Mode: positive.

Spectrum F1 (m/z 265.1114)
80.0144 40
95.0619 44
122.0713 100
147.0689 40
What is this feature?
Ion formula probably C12H17N4OS+. (p = 0.56). Eluted at 6.2 min. Energy setting: 50.
Peak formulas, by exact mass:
  m/z 122.0713 C6H8N3+ (loss of C6H9NOS)
  m/z 147.0689 C4H11N4S+ (loss of C8H6O)

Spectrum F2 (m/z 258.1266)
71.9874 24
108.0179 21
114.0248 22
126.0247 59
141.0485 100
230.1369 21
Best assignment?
Tentative formulas, best first: C11H20N3O2S+ (score 0.45, explains 61%). Eluted at 6.2 min. Energy setting: 50.

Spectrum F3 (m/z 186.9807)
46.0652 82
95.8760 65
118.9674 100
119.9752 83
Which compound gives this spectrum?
Likely inorganic or metal-containing ion. (p = 0.65). Eluted at 6.2 min. Energy setting: 50.

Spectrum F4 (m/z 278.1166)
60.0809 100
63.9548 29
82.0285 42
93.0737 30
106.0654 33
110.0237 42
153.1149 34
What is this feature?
Ion formula probably C10H20N3O4S+. (p = 0.83). Eluted at 6.2 min. Energy setting: 50.
Peak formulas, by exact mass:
  m/z 60.0809 C3H10N+
  m/z 82.0285 C4H4NO+ (loss of C6H16N2O3S)
  m/z 106.0654 C7H8N+ (loss of C3H12N2O4S)
  m/z 110.0237 C5H4NO2+ (loss of C5H16N2O2S)

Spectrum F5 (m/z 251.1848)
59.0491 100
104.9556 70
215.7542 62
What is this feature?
Ion formula probably C12H27O5+. This scan alone may not settle the call. Eluted at 6.2 min. Energy setting: 50.

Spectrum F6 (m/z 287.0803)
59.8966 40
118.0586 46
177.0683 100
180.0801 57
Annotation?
Ion formula probably C9H21O6P2+. This scan alone may not settle the call. Much of the strong signal is not assigned to this ion. Eluted at 6.2 min. Energy setting: 50.

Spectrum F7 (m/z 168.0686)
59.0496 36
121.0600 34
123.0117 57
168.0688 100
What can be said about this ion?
Ion formula probably C5H14NO3S+. (p = 0.61). Eluted at 6.2 min. Energy setting: 50.
Peak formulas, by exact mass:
  m/z 59.0496 C3H7O+ (loss of C2H7NO2S)
  m/z 123.0117 C3H7O3S+ (loss of C2H7N)
  m/z 168.0688 C5H14NO3S+ (precursor)

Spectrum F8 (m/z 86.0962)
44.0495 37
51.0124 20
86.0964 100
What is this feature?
Ion C5H12N+, likely [M+H]+ of C5H11N; structure open. This scan alone may not settle the call. (p = 0.71). Eluted at 6.2 min. Energy setting: 50.
Ranked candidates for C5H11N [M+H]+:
  Piperidine, C1CCNCC1, p=0.32
  Cyclopentylamine, NC1CCCC1, p=0.04
  3-methylbut-3-en-2-amine, C=C(C)C(C)N, p=0.03
  none of these, p=0.61
Peak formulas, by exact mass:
  m/z 44.0495 C2H6N+ (loss of C3H6)
  m/z 86.0964 C5H12N+ (precursor)

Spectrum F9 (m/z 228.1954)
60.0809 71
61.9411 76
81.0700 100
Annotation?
Ion C13H26NO2+, likely [M+H]+ of C13H25NO2; structure open. (p = 0.76). Eluted at 6.2 min. Energy setting: 50.
Peak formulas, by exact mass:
  m/z 60.0809 C3H10N+ (loss of C10H16O2)
  m/z 81.0700 C6H9+ (loss of C7H17NO2)

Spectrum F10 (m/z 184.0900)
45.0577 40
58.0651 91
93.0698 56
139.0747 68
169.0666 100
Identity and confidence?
Ion formula probably C8H14N3S+. (p = 0.61) The spectrum may be mixed. Eluted at 6.2 min. Energy setting: 50.
Peak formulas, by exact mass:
  m/z 58.0651 C3H8N+ (loss of C5H6N2S)
  m/z 93.0698 C7H9+ (loss of CH5N3S)
  m/z 169.0666 C7H11N3S+•

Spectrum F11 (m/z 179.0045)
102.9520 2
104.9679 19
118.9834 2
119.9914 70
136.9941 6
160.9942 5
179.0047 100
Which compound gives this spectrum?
Likely inorganic or metal-containing ion. This scan alone may not settle the call. (p = 0.78). Eluted at 6.2 min. Energy setting: 50.

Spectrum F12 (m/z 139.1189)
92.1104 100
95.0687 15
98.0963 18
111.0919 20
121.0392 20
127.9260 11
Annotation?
Unknown. The spectrum may be mixed. Eluted at 6.2 min. Energy setting: 50.

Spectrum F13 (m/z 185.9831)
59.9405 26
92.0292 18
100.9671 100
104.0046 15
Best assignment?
Likely inorganic or metal-containing ion. (p = 0.65). Eluted at 6.2 min. Energy setting: 50.

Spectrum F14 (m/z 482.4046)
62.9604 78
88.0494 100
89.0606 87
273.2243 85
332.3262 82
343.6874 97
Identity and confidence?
Ion formula probably C25H56NO7+. This scan alone may not settle the call. Much of the strong signal is not assigned to this ion. Eluted at 6.2 min. Energy setting: 50.

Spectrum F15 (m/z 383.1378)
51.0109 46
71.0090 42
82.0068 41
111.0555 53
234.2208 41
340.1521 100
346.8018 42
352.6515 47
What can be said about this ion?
Composition C16H23N4O5S+; not identified further. This scan alone may not settle the call. Much of the strong signal is not assigned to this ion. Eluted at 6.2 min. Energy setting: 50.

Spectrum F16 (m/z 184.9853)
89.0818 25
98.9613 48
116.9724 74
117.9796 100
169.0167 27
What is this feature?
Likely inorganic or metal-containing ion. (p = 0.65). Eluted at 6.2 min. Energy setting: 50.

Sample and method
Organism or sample type: Homo sapiens (uninfected)
Acquired on: Thermo Orbitrap Exploris 240
Sample: health: uninfected; time: 8 h; material: red blood cells; treatment: vehicle (DMSO); chromatography: HILIC; Atlantis Premier BEH Z-HILIC (100 x 2.1mm, 1.7um)
Title: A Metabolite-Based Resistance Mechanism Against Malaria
